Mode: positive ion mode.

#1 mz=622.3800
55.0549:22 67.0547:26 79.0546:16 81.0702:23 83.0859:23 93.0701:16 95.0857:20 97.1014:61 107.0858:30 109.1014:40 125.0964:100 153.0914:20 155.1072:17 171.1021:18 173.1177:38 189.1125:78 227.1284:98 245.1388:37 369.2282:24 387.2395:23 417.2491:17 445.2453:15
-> C30H56NO12+; most likely C30H52O12 as [M+NH4]+. No structure assigned. A better scan would help confirm this. RT 3.4 min.
Assigned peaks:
  445.2453 = C22H37O9+
  417.2491 = C21H37O8+
  387.2395 = C20H35O7+
  369.2282 = C20H33O6+
  245.1388 = C12H21O5+
  227.1284 = C12H19O4+
  189.1125 = C9H17O4+
  173.1177 = C9H17O3+
  171.1021 = C9H15O3+
  155.1072 = C9H15O2+
  153.0914 = C9H13O2+
  109.1014 = C8H13+
  107.0858 = C8H11+
  97.1014 = C7H13+
  95.0857 = C7H11+
  93.0701 = C7H9+
  83.0859 = C6H11+
  81.0702 = C6H9+
  79.0546 = C6H7+
  67.0547 = C5H7+
  55.0549 = C4H7+

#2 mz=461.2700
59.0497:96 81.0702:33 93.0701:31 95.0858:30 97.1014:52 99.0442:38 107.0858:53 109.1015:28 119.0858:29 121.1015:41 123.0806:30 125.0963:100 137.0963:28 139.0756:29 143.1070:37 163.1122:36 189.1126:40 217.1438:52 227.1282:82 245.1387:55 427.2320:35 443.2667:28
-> Small ions: 119.0858 C9H11+, 109.1015 C8H13+, 107.0858 C8H11+, 97.1014 C7H13+, 95.0858 C7H11+, 93.0701 C7H9+, 81.0702 C6H9+, 59.0497 C3H7O+. Candidate ion formulas, none certain: C30H37O4+ (score 0.46, explains 90%). RT 3.0 min.

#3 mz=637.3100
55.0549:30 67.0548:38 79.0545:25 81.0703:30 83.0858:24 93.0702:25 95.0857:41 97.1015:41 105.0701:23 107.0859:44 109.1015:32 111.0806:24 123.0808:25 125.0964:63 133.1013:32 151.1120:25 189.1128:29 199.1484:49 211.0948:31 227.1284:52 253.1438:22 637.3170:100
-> Small ions: 133.1013 C10H13+, 109.1015 C8H13+, 107.0859 C8H11+, 105.0701 C8H9+, 97.1015 C7H13+, 95.0857 C7H11+, 93.0702 C7H9+, 83.0858 C6H11+, 81.0703 C6H9+, 79.0545 C6H7+, 67.0548 C5H7+, 55.0549 C4H7+. Candidate ion formulas, none certain: C29H49O15+ (score 0.17, explains 95%). RT 3.7 min.

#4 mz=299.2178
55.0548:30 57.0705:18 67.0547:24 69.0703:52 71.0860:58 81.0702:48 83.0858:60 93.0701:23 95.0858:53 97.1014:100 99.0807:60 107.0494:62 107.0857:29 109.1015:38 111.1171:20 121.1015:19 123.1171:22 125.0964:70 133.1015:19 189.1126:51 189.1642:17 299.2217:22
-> Small ions: 97.1014 C7H13+, 95.0858 C7H11+, 93.0701 C7H9+, 83.0858 C6H11+, 81.0702 C6H9+, 71.0860 C5H11+, 69.0703 C5H9+, 67.0547 C5H7+, 57.0705 C4H9+, 55.0548 C4H7+. RT 3.5 min.

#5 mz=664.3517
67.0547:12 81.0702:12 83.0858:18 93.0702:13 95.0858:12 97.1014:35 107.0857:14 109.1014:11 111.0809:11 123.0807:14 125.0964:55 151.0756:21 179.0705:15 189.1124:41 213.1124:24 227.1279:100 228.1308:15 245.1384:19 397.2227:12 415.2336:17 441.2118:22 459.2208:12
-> Ion formula probably C31H54NO14+. RT 3.2 min.
Assigned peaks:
  459.2208 = C22H35O10+
  441.2118 = C22H33O9+
  415.2336 = C21H35O8+
  397.2227 = C21H33O7+
  245.1384 = C12H21O5+
  227.1279 = C12H19O4+
  213.1124 = C11H17O4+
  189.1124 = C9H17O4+
  179.0705 = C10H11O3+
  151.0756 = C9H11O2+
  111.0809 = C7H11O+
  109.1014 = C8H13+
  107.0857 = C8H11+
  97.1014 = C7H13+
  95.0858 = C7H11+
  93.0702 = C7H9+
  83.0858 = C6H11+
  81.0702 = C6H9+
  67.0547 = C5H7+

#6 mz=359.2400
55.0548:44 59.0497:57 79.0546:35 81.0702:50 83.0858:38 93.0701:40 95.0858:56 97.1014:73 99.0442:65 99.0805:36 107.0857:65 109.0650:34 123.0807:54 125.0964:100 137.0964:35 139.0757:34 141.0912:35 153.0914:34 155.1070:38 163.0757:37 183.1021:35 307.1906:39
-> Small ions: 107.0857 C8H11+, 97.1014 C7H13+, 95.0858 C7H11+, 93.0701 C7H9+, 83.0858 C6H11+, 81.0702 C6H9+, 79.0546 C6H7+, 59.0497 C3H7O+, 55.0548 C4H7+. RT 2.8 min.

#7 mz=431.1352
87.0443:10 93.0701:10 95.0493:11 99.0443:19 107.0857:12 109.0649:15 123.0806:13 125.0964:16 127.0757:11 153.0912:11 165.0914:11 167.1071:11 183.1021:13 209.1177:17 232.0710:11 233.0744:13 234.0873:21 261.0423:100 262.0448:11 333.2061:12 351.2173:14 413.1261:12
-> Losses from the precursor: H2O to 413.1261. Small ions: 107.0857 C8H11+, 93.0701 C7H9+, 87.0443 C4H7O2+. Candidate ion formulas, none certain: C23H19N4O5+ (score 0.23, explains 86%). RT 2.3 min.

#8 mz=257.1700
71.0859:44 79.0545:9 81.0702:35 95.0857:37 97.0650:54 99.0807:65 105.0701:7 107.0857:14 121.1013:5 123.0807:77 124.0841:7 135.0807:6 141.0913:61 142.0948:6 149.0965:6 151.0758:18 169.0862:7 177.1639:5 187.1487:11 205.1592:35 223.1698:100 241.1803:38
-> Small ions: 107.0857 C8H11+, 95.0857 C7H11+, 81.0702 C6H9+, 79.0545 C6H7+, 71.0859 C5H11+. RT 3.5 min.

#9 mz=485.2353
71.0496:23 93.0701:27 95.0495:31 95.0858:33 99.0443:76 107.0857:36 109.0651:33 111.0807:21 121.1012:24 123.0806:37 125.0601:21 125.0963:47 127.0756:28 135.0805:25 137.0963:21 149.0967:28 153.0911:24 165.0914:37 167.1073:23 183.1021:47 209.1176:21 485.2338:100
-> Small ions: 149.0967 C10H13O+, 107.0857 C8H11+, 95.0858 C7H11+, 93.0701 C7H9+, 71.0496 C4H7O+. Candidate ion formulas, none certain: C19H37N2O12+ (score 0.45, explains 100%); C28H37O5S+ (score 0.13, explains 100%); C31H33O5+ (score 0.09, explains 100%). RT 2.9 min.

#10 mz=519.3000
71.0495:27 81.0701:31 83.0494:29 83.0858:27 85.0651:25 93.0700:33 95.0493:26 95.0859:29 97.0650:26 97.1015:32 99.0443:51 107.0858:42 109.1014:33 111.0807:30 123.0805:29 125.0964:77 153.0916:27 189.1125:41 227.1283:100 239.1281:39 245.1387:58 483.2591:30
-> Small ions: 109.1014 C8H13+, 107.0858 C8H11+, 97.1015 C7H13+, 95.0859 C7H11+, 93.0700 C7H9+, 83.0858 C6H11+, 81.0701 C6H9+. Candidate ion formulas, none certain: C26H47O8S+ (score 0.12, explains 96%). RT 3.0 min.

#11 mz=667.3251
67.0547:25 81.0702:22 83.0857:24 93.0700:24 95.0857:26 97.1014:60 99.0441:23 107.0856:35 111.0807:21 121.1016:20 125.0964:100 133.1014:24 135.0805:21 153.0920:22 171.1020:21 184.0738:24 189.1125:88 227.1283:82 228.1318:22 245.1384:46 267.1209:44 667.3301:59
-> Small ions: 133.1014 C10H13+, 107.0856 C8H11+, 97.1014 C7H13+, 95.0857 C7H11+, 93.0700 C7H9+, 83.0857 C6H11+, 81.0702 C6H9+, 67.0547 C5H7+. RT 3.5 min.

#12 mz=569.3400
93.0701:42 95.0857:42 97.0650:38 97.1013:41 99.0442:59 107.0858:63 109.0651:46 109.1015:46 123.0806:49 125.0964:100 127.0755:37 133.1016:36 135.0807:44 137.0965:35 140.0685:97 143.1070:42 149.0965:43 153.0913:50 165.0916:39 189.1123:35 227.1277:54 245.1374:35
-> Small ions: 133.1016 C10H13+, 109.1015 C8H13+, 107.0858 C8H11+, 97.1013 C7H13+, 95.0857 C7H11+, 93.0701 C7H9+. RT 3.3 min.

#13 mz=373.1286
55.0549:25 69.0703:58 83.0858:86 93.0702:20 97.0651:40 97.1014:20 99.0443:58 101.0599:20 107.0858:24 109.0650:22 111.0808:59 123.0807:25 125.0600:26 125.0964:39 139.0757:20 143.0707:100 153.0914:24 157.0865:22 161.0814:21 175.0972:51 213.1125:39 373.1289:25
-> Candidate ion formulas, none certain: C20H21O7+ (score 0.72, explains 100%). If C20H21O7+: fragments: 175.0972 C8H15O4+, 161.0814 C7H13O4+, 157.0865 C8H13O3+, 153.0914 C9H13O2+, 143.0707 C7H11O3+, 139.0757 C8H11O2+, 125.0600 C7H9O2+, 111.0808 C7H11O+, 109.0650 C7H9O+, 107.0858 C8H11+, 101.0599 C5H9O2+, 99.0443 C5H7O2+, 97.1014 C7H13+, 97.0651 C6H9O+, 93.0702 C7H9+, 83.0858 C6H11+, 69.0703 C5H9+, 55.0549 C4H7+. RT 2.6 min.

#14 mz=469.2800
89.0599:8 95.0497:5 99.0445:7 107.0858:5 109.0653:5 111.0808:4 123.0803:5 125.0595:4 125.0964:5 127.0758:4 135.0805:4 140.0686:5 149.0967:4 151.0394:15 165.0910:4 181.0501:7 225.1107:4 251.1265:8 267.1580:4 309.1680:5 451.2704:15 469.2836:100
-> Ion formula probably C25H41O8+. RT 2.3 min.
Assigned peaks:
  469.2836 = C25H41O8+ (precursor)
  451.2704 = C25H39O7+ (loss of H2O)
  267.1580 = C15H23O4+
  181.0501 = C9H9O4+
  165.0910 = C10H13O2+
  151.0394 = C8H7O3+
  149.0967 = C10H13O+
  127.0758 = C7H11O2+
  125.0595 = C7H9O2+
  111.0808 = C7H11O+
  109.0653 = C7H9O+
  107.0858 = C8H11+
  99.0445 = C5H7O2+
  95.0497 = C6H7O+
  89.0599 = C4H9O2+

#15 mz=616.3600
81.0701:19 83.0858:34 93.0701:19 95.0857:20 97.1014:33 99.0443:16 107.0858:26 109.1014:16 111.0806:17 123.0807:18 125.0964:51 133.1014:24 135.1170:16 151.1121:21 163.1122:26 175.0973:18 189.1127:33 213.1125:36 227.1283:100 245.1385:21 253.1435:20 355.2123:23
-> Small ions: 135.1170 C10H15+, 133.1014 C10H13+, 109.1014 C8H13+, 107.0858 C8H11+, 97.1014 C7H13+, 95.0857 C7H11+, 93.0701 C7H9+, 83.0858 C6H11+, 81.0701 C6H9+. Candidate ion formulas, none certain: C31H55NO9P+ (score 0.18, explains 100%). RT 3.7 min.

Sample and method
Organism: Homo sapiens
Mass spectrometer: Q Exactive
Study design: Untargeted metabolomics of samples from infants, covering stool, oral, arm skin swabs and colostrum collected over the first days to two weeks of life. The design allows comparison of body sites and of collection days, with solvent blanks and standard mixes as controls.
Extract: ethanol-water (9:1)
Method: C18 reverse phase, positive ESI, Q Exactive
Material: arm skin swab
Time: day 2
Keywords: SEED, untargeted metabolomics, fecal
